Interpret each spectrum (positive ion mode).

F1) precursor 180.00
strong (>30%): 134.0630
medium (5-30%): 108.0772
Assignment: Reads as inorganic or metal-containing ion. This scan alone may not settle the call. Confidence 0.78. tR 1015 s.

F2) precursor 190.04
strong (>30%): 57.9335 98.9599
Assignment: Reads as inorganic or metal-containing ion. This scan alone may not settle the call. Confidence 0.78. tR 1018 s.

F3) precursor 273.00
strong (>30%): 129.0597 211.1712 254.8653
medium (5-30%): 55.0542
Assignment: Reads as inorganic or metal-containing ion. This scan alone may not settle the call. Confidence 0.78. tR 1020 s.

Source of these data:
Acquired on: ABI Sciex 5600 TripleTOF
Preparation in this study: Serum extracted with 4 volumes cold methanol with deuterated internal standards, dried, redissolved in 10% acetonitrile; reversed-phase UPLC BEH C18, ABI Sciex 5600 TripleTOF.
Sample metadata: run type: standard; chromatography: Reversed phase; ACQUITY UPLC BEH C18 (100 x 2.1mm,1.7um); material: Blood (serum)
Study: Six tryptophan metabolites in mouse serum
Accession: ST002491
